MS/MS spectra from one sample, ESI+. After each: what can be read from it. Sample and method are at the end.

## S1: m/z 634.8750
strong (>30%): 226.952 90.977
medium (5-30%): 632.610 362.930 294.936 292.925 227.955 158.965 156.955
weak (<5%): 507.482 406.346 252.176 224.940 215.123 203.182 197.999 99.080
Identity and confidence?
Likely inorganic or metal-containing ion. Retention 22.4 min.

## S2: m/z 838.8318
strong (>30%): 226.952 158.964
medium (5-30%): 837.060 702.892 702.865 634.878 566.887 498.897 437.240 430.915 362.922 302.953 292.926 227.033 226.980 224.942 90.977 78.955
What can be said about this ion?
Reads as salt cluster ion (C9H16O25P2Na11+). Retention 22.4 min.

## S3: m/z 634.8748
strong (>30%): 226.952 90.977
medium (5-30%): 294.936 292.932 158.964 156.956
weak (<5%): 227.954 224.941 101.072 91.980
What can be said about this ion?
Likely inorganic or metal-containing ion. Retention 22.4 min.

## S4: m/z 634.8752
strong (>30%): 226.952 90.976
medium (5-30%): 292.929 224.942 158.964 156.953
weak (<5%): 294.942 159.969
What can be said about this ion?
Likely inorganic or metal-containing ion. Retention 22.4 min.

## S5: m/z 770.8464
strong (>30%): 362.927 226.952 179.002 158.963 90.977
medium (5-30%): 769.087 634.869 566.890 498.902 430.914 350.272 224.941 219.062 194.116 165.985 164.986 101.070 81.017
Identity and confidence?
Reads as salt cluster ion (C8H15O23P2Na10+). This scan alone may not settle the call. Retention 22.4 min.

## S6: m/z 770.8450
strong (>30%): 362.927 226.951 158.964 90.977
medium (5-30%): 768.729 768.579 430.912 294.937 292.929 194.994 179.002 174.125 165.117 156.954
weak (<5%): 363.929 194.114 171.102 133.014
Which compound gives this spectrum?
Reads as salt cluster ion (C8H15O23P2Na10+). Retention 22.4 min.

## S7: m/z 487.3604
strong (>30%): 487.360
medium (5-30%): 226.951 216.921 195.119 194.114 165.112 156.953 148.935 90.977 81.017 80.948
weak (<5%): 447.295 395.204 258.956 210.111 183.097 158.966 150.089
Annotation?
Unassigned. Retention 22.4 min.

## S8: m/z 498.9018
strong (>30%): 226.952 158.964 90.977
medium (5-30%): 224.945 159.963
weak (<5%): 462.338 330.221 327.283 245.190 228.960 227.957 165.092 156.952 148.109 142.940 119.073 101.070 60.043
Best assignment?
Reads as salt cluster ion (C7H3O10F6Na6+). Retention 22.4 min.

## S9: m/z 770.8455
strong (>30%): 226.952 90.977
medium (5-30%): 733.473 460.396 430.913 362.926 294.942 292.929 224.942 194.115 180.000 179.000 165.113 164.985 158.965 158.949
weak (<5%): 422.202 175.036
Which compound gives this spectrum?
Reads as salt cluster ion (C8H15O23P2Na10+). Retention 22.4 min.

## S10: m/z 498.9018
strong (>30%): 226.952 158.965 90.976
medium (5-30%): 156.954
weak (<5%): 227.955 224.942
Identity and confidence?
Reads as salt cluster ion (C7H3O10F6Na6+). Retention 22.5 min.

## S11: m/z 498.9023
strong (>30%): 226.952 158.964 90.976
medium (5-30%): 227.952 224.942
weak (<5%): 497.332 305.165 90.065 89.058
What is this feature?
Reads as salt cluster ion (C7H3O10F6Na6+). Retention 22.5 min.

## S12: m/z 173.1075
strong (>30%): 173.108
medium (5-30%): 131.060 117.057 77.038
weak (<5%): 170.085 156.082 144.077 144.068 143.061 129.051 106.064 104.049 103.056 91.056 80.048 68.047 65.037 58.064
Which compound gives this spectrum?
The ion is C11H13N2+. Retention 22.5 min.

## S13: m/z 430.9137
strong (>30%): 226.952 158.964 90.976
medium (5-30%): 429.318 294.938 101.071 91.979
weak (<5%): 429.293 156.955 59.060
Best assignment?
Reads as salt cluster ion (C6H6O12Na7+). Retention 22.5 min.

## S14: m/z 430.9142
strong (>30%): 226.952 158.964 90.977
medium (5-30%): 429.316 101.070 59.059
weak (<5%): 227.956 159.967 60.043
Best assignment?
Reads as salt cluster ion (C6H6O12Na7+). Retention 22.5 min.

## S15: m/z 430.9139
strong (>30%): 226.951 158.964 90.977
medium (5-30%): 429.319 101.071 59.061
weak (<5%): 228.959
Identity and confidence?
Reads as salt cluster ion (C6H6O12Na7+). Retention 22.5 min.

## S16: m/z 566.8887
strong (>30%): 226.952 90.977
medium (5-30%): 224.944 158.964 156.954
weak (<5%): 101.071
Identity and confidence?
Likely inorganic or metal-containing ion. Retention 22.5 min.

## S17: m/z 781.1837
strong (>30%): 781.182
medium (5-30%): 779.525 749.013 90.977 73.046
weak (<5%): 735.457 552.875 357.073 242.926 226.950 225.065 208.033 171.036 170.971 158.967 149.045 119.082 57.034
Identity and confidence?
By mass alone: 149.045 C5H9O5+, 57.034 C3H5O+. Retention 22.5 min.

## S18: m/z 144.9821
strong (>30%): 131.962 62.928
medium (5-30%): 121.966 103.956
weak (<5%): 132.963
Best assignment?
Likely inorganic or metal-containing ion. Retention 22.5 min.

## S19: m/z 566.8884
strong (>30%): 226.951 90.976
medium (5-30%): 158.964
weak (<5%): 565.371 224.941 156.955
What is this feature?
Likely inorganic or metal-containing ion. Retention 22.5 min.

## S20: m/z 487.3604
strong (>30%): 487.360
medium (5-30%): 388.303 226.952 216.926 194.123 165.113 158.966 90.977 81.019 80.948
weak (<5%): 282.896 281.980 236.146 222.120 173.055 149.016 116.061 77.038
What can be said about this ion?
By mass alone: 77.038 C6H5+. Retention 22.5 min.

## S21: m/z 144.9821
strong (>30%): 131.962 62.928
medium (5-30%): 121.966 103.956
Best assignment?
Likely inorganic or metal-containing ion. Retention 22.5 min.

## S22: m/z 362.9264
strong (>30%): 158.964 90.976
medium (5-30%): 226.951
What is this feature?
Reads as salt cluster ion (C5H5O10Na6+). Retention 22.6 min.

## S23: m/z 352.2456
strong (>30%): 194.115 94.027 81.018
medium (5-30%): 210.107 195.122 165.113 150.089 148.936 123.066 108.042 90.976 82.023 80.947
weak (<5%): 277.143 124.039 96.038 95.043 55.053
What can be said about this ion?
Ion C18H35NNaO4+, likely [M+Na]+ of C18H35NO4; structure open. Retention 22.6 min.
Candidates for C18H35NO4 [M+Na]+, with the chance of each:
- CCCCCCCCC1OOC(CCCCCCCC(N)=O)O1 (in silico) (19%)
- other (81%)

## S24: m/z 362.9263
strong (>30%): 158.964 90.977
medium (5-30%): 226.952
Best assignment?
Reads as salt cluster ion (C5H5O10Na6+). Retention 22.6 min.

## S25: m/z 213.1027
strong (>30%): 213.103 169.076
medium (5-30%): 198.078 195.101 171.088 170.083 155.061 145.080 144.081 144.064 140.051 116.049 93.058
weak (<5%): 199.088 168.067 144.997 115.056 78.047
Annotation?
Ion C13H13N2O+, likely [M+H]+ of C13H12N2O; structure open. This scan alone may not settle the call. Retention 22.6 min.
Candidates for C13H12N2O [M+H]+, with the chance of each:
- Harmine, COc1ccc2c(c1)[nH]c1c(C)nccc12 (35%)
- 6-Methoxyharman, COc1ccc2[nH]c3c(C)nccc3c2c1 (13%)
- 7-methoxy-1-methyl-2H-pyrido[3,4-b]indole, COc1ccc2c3cc[nH]c(C)c-3nc2c1 (3%)
- other (49%)

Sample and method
Sample origin: Pseudomonas aeruginosa
Acquired on: timsTOF Pro
Study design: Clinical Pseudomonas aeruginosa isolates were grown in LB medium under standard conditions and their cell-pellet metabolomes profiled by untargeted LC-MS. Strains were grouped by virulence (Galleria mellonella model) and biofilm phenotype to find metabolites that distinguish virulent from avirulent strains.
Time: grown to OD600 about 2
Medium: LB medium
Strain: isolate F2166
Material: bacterial cell pellet
Extract: methanol
Method: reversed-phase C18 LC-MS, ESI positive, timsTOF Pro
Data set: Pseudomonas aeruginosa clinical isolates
